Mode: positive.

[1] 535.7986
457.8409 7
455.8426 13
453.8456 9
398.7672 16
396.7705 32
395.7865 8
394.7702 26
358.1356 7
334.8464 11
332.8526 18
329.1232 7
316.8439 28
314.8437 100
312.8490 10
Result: Likely inorganic or metal-containing ion. Confidence 0.65. Elutes at 218 s.

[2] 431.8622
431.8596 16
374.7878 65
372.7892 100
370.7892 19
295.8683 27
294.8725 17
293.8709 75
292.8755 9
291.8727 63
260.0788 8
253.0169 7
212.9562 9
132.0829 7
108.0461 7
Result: Likely inorganic or metal-containing ion. Confidence 0.80. Elutes at 218 s.

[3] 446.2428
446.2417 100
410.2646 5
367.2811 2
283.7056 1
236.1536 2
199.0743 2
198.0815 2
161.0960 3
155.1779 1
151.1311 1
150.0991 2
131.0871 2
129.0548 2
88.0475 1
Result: By mass alone: 129.0548 C6H9O3+. Formula: undetermined. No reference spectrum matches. Elutes at 396 s.

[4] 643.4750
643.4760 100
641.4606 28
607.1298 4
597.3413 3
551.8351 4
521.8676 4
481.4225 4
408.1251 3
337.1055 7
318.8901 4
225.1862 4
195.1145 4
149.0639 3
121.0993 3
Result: Losses from the precursor: C6H10O5 to 481.4225. Formula: undetermined. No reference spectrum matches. Elutes at 413 s.

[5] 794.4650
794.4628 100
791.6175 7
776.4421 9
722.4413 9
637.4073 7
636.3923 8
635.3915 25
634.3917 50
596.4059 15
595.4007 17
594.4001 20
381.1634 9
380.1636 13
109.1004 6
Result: By mass alone: 109.1004 C8H13+. Formula: undetermined. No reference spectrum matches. Elutes at 426 s.

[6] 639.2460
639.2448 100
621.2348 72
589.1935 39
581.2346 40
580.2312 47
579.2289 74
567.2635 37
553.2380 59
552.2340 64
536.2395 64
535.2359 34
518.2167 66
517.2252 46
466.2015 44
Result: Tentative composition C35H35N4O8+. A better scan would help confirm this. Elutes at 433 s.

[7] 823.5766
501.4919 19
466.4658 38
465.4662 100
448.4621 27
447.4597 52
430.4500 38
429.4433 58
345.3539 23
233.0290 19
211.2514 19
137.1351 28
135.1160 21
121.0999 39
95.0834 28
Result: By mass alone: 135.1160 C10H15+. Formula: undetermined. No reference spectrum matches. Elutes at 519 s.

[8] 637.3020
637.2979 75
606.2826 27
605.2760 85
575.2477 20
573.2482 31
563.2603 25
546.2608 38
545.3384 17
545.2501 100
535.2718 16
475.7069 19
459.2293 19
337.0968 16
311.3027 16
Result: Losses from the precursor: CH4O to 605.2760. Formula: undetermined. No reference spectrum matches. Elutes at 532 s.

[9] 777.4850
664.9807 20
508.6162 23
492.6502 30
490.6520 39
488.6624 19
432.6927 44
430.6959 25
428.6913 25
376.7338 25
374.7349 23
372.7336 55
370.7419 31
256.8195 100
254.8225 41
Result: Formula: undetermined. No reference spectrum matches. Elutes at 659 s.

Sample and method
Organism listed for the study: Porites
Acquired on: maXis
Method: maXis QTOF
Title: Coral Interface Metabolomics
Accession: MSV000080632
